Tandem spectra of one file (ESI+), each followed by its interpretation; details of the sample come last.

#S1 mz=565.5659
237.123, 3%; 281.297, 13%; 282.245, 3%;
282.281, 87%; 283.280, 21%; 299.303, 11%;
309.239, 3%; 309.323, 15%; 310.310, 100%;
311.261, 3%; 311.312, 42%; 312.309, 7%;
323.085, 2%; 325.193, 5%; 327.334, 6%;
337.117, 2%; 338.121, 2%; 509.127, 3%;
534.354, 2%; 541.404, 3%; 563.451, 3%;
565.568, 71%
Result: Likely N-[2-(hexadecanoylamino)ethyl]octadecanamide, CCCCCCCCCCCCCCCCCC(=O)NCCNC(=O)CCCCCCCCCCCCCCC or a close isomer (C36H72N2O2, [M+H]+). Class: Fatty Acyls. This scan alone may not settle the call. Eluted at 7.4 min.
Ranked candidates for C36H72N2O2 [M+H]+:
N-[2-(hexadecanoylamino)ethyl]octadecanamide, CCCCCCCCCCCCCCCCCC(=O)NCCNC(=O)CCCCCCCCCCCCCCC, p=0.73
none of these, p=0.27

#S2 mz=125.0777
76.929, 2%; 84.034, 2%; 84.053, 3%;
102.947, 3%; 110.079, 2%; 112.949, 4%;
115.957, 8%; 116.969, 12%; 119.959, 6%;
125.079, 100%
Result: Likely inorganic or metal-containing ion. This scan alone may not settle the call. Eluted at 7.5 min.

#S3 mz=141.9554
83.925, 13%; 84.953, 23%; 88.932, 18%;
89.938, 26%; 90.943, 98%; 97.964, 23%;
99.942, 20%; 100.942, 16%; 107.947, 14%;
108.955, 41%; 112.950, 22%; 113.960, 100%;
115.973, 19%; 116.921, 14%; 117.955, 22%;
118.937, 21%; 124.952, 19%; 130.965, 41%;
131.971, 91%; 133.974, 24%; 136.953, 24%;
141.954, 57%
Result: Likely inorganic or metal-containing ion. Eluted at 7.5 min.

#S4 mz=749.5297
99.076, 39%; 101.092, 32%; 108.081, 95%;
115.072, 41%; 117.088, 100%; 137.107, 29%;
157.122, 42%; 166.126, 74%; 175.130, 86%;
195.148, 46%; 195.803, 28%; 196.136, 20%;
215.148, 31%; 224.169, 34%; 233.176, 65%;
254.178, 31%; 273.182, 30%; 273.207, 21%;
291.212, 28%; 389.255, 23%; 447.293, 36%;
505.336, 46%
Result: Ion formula probably C42H78KO8+. This ion alone may not settle the call. Much of the strong signal is not assigned to this ion. Eluted at 6.8 min.

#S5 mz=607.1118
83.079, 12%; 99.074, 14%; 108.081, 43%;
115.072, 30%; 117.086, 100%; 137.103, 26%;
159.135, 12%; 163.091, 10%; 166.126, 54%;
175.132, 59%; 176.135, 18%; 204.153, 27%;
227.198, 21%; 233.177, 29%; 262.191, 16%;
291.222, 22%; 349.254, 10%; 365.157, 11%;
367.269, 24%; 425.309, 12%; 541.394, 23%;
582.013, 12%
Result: By mass alone: 108.081 C7H10N+. Formula: undetermined. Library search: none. Eluted at 7.1 min.

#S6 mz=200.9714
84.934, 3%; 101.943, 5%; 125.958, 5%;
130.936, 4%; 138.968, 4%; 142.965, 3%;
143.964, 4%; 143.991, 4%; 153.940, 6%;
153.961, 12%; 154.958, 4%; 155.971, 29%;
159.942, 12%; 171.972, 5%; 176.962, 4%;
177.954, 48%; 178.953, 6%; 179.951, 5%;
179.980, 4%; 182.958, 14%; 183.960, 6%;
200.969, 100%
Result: Likely inorganic or metal-containing ion. This scan alone may not settle the call. Eluted at 7.5 min.

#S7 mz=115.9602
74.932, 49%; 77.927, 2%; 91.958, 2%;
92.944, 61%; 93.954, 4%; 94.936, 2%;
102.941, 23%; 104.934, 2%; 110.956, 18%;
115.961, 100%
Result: Likely inorganic or metal-containing ion. Eluted at 7.5 min.

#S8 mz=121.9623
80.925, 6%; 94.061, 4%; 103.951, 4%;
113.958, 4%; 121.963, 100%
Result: Likely inorganic or metal-containing ion. Eluted at 7.5 min.

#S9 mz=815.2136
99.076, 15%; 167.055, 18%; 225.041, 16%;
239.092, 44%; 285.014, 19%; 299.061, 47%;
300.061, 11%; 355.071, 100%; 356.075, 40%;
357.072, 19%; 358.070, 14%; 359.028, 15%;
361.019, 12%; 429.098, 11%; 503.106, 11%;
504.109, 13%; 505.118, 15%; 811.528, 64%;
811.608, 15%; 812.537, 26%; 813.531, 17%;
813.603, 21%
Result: Likely siloxane background ion. This scan alone may not settle the call. Eluted at 6.8 min.

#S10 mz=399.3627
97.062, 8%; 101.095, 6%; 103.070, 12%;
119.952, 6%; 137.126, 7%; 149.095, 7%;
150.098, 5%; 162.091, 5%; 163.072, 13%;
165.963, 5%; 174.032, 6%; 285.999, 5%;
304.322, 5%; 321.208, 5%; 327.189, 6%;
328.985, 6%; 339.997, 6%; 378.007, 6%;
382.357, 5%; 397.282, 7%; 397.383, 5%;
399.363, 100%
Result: Ion formula probably C28H47O+. This scan alone may not settle the call. Eluted at 7.0 min.

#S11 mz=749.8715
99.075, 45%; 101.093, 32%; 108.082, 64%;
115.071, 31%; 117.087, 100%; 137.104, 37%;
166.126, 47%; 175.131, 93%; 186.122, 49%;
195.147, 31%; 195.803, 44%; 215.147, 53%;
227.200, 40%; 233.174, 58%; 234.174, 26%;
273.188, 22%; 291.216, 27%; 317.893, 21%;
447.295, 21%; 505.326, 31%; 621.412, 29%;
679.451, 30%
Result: By mass alone: 108.082 C7H10N+. Formula: undetermined. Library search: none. Eluted at 6.8 min.

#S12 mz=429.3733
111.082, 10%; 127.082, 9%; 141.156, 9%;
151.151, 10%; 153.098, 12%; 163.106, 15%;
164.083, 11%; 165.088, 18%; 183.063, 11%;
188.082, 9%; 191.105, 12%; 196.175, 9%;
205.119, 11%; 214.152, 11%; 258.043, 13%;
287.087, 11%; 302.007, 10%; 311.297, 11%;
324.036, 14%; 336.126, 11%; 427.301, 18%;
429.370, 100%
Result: The ion is C29H49O2+. This scan alone may not settle the call. Much of the strong signal is not assigned to this ion. Eluted at 7.1 min.

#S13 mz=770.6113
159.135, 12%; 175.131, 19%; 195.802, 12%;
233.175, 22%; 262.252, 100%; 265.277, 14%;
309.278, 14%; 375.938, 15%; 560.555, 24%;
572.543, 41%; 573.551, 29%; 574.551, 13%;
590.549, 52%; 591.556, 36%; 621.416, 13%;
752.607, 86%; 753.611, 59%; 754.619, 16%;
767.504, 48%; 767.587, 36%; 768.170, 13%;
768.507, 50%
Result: Neutral losses: C6H12O6 to 590.549. Fragments: 752.607 C44H82NO8+, 590.549 C38H72NO3+, 262.252 C18H32N+. Likely the lipid HexCer 38:2;O3 (C44H83NO9, [M+H]+). Eluted at 7.0 min.

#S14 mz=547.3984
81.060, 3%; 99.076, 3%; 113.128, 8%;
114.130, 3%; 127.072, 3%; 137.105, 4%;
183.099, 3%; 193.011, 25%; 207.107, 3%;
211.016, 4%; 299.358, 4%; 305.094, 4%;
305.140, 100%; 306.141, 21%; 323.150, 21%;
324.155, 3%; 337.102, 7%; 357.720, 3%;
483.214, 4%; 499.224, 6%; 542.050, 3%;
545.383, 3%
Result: The ion is C33H55O6+. This scan alone may not settle the call. Eluted at 7.2 min.

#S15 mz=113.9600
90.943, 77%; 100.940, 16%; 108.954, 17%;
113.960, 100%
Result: Likely inorganic or metal-containing ion. Eluted at 7.5 min.

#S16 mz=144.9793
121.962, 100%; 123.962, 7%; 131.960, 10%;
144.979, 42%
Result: Likely inorganic or metal-containing ion. Eluted at 7.5 min.

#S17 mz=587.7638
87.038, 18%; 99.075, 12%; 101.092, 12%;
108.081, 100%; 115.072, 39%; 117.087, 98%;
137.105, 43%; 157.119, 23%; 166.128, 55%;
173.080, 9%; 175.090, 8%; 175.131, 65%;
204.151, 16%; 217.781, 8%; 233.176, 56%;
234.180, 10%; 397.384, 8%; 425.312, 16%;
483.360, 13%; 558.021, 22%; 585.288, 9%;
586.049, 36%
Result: By mass alone: 108.081 C7H10N+. Formula: undetermined. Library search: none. Eluted at 6.9 min.

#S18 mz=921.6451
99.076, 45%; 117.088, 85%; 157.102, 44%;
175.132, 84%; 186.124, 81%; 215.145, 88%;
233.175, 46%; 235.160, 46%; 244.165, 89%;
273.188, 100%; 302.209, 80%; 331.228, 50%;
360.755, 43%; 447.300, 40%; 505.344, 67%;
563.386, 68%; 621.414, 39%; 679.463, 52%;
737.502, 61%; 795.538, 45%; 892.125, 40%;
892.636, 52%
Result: Formula: undetermined. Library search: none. Eluted at 6.9 min.

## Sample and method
Organism: Homo sapiens
MS platform: maXis
Material: skin
Clinical group: healthy
Project: DrugMetabolism
